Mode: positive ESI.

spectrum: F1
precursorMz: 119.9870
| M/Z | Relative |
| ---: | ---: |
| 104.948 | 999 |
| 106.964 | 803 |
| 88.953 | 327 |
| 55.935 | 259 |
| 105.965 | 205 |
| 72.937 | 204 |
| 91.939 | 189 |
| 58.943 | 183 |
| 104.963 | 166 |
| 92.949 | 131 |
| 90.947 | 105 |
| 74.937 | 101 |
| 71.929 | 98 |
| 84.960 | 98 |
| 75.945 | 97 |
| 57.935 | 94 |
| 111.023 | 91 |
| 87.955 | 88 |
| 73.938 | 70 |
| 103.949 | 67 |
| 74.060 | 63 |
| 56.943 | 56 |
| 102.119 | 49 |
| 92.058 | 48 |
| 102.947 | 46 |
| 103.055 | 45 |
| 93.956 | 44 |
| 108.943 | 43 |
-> Reads as inorganic or metal-containing ion. The spectrum may be mixed. Retention time: 562 s. Collision energy 32.

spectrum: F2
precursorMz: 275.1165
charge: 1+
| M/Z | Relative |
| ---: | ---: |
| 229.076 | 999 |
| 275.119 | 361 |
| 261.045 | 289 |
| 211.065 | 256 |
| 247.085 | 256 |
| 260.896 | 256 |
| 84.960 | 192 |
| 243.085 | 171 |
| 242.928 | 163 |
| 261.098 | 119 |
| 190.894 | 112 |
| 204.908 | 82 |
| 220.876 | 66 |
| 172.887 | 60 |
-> Reads as metal adduct ion. The spectrum may be mixed. Retention time: 563 s. Collision energy 32.

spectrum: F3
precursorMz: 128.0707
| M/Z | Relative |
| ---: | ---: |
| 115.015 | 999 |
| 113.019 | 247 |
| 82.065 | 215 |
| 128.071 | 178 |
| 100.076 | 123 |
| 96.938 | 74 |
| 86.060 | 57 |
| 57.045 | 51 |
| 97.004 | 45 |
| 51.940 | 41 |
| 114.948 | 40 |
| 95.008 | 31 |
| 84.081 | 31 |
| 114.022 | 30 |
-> Ion formula C6H10NO2+; adduct and structure open. A better scan would help confirm this. Some main peaks are unassigned, so the spectrum may be mixed. The spectrum may be mixed. Retention time: 562 s. Collision energy 32.

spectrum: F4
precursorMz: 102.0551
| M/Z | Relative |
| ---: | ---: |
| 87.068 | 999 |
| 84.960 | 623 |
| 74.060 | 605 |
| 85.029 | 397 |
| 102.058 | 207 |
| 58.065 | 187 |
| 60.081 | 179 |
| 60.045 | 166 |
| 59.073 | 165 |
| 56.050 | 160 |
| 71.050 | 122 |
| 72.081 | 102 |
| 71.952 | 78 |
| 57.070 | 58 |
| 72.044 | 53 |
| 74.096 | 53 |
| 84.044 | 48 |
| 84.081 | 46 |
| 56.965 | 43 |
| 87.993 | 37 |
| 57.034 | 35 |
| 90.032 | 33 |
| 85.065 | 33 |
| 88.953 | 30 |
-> Ion C4H8NO2+, likely [M+H]+ of C4H7NO2; structure open. The spectrum may be mixed. Retention time: 561 s. Collision energy 32.

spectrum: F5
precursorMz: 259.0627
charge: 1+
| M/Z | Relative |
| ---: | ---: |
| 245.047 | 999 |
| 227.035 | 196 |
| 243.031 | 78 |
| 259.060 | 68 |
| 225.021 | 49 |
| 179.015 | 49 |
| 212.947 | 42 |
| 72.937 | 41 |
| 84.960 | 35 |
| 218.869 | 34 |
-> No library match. Formula candidates: C10H12N4NaOS+ (49% of fragment height). Retention time: 561 s. Collision energy 32.

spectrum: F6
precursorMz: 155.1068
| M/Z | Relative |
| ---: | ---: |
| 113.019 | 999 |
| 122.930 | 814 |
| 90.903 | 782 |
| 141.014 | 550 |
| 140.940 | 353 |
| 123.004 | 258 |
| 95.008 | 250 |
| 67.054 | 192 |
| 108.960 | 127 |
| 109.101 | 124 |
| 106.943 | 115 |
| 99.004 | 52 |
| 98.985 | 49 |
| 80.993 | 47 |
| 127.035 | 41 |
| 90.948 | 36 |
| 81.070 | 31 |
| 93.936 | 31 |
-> Ion formula C9H15O2+; adduct and structure open. A better scan would help confirm this. Some main peaks are unassigned, so the spectrum may be mixed. The spectrum may be mixed. Retention time: 562 s. Collision energy 32.

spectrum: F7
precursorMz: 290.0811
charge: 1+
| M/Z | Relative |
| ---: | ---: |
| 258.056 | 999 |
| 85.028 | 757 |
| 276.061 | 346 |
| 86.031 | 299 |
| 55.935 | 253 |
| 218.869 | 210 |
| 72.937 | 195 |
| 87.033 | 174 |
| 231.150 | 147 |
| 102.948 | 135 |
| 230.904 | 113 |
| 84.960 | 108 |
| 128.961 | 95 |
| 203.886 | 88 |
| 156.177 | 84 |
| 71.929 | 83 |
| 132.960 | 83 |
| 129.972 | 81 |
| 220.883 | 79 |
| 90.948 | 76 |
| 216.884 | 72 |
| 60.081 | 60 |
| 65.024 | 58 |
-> Reads as iron adduct ion (FeC12H21NO2Na+). Retention time: 563 s. Collision energy 32.

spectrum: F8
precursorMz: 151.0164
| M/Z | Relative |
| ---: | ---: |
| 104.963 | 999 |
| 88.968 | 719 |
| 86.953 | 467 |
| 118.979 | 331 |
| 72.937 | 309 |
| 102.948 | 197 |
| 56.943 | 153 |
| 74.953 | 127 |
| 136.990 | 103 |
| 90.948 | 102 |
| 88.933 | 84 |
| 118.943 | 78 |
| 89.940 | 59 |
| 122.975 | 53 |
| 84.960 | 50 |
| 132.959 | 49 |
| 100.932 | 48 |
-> Reads as inorganic or metal-containing ion. The spectrum may be mixed. Retention time: 562 s. Collision energy 32.

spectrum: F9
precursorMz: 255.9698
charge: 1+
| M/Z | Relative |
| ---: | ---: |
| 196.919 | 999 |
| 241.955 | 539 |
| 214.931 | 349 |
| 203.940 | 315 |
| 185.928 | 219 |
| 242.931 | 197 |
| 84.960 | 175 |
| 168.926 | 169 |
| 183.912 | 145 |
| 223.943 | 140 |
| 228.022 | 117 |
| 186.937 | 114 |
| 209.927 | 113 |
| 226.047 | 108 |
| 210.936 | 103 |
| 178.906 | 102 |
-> Reads as inorganic or metal-containing ion. Retention time: 562 s. Collision energy 32.

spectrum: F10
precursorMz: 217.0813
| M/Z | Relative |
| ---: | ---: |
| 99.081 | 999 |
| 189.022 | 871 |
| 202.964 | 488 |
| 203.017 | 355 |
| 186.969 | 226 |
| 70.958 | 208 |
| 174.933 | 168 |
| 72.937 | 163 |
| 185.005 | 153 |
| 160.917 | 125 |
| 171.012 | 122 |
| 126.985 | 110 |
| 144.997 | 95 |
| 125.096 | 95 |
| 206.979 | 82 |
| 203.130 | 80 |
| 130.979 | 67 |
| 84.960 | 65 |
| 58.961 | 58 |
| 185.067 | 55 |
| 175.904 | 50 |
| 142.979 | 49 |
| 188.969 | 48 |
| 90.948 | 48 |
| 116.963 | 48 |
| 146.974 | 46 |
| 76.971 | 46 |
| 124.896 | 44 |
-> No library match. Formula: undetermined. The spectrum may be mixed. Retention time: 562 s. Collision energy 32.

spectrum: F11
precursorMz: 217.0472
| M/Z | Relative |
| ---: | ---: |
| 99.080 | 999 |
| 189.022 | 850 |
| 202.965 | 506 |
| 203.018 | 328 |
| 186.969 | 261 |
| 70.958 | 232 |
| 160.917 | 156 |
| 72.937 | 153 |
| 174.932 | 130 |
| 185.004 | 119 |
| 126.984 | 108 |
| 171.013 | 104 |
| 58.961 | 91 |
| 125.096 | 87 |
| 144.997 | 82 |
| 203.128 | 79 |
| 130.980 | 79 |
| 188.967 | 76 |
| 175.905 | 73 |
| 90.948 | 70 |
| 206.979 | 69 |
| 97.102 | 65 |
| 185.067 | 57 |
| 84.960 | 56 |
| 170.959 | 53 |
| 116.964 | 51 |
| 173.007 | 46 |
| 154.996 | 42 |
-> Ion formula probably C10H10NaO4+. Another ion of the same compound would help confirm this. Some main peaks are unassigned, so the spectrum may be mixed. The spectrum may be mixed. Retention time: 562 s. Collision energy 32.

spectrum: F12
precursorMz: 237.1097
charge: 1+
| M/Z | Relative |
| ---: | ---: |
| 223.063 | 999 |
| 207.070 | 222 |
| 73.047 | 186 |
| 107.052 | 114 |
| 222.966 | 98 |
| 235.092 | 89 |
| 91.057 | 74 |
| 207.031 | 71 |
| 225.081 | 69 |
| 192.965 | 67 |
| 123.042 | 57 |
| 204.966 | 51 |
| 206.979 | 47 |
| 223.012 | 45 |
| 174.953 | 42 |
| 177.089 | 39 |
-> Reads as siloxane background ion. The spectrum may be mixed. Retention time: 561 s. Collision energy 32.

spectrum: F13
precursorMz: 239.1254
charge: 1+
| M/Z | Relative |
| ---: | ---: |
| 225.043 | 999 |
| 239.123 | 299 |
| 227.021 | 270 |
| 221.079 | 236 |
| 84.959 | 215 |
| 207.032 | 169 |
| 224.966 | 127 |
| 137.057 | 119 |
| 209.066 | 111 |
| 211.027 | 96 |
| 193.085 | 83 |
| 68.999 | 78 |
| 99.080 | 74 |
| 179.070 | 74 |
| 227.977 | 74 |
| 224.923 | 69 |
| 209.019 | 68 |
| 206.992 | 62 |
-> Reads as siloxane background ion. The spectrum may be mixed. Retention time: 562 s. Collision energy 32.

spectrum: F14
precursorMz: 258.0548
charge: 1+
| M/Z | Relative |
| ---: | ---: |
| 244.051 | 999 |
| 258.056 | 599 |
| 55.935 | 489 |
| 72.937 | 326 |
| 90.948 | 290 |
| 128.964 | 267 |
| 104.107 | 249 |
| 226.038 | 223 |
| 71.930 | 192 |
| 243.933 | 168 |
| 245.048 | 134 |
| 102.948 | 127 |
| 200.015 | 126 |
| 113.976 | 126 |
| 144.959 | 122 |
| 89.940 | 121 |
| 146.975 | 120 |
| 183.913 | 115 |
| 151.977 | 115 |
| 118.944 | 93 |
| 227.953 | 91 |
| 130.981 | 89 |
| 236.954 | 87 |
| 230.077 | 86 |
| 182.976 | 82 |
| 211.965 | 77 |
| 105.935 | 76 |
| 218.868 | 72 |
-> Reads as inorganic or metal-containing ion. Retention time: 561 s. Collision energy 32.

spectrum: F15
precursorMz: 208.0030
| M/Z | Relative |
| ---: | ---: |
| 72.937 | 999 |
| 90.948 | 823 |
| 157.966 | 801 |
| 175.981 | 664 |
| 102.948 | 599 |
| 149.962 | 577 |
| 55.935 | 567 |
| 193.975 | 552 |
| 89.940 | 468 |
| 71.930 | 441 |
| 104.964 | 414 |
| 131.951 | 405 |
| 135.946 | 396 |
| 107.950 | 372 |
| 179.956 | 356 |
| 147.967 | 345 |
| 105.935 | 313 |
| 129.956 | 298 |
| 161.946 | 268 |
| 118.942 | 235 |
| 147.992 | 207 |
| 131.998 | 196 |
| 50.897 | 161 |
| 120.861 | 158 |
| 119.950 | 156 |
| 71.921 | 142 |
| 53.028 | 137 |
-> Reads as inorganic or metal-containing ion. The spectrum may be mixed. Retention time: 562 s. Collision energy 32.

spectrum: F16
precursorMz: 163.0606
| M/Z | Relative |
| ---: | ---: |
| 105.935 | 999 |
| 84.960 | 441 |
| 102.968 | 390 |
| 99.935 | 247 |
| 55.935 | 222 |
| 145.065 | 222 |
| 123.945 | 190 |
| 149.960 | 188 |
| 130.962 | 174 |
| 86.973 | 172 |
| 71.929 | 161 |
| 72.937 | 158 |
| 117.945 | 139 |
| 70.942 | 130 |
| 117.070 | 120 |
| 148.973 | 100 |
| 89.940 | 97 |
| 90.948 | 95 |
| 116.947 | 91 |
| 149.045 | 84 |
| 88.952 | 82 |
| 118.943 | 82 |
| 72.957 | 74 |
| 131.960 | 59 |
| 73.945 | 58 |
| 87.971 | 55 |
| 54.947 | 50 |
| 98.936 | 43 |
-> Reads as inorganic or metal-containing ion. The spectrum may be mixed. Retention time: 562 s. Collision energy 32.

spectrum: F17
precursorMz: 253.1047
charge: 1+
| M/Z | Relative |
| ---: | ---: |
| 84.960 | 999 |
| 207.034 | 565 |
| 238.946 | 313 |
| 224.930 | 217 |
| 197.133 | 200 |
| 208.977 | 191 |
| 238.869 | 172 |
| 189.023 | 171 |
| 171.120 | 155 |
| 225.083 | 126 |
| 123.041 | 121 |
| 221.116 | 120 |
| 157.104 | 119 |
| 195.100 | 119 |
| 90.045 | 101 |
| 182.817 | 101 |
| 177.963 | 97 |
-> Reads as inorganic or metal-containing ion. A better scan would help confirm this. The spectrum may be mixed. Retention time: 562 s. Collision energy 32.

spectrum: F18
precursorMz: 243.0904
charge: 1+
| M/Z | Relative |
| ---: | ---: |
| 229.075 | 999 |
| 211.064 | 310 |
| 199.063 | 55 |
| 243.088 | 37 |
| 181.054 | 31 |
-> Reads as metal adduct ion. Retention time: 561 s. Collision energy 32.

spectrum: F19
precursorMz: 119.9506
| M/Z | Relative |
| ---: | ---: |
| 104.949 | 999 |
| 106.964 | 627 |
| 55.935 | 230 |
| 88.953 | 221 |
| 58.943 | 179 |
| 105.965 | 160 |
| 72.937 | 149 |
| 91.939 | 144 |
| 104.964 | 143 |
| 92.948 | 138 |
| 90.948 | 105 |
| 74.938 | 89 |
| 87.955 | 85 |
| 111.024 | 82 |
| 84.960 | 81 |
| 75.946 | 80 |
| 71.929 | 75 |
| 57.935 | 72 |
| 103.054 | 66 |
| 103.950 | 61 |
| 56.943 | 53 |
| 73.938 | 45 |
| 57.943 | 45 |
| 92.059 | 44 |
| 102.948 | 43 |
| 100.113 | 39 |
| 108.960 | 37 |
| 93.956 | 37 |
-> Reads as inorganic or metal-containing ion. The spectrum may be mixed. Retention time: 562 s. Collision energy 32.

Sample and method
Species: Homo sapiens
Instrument: Thermo Q Exactive HF-X Orbitrap
Material: NIST SRM 1950 blood plasma
Run type: standard
Sample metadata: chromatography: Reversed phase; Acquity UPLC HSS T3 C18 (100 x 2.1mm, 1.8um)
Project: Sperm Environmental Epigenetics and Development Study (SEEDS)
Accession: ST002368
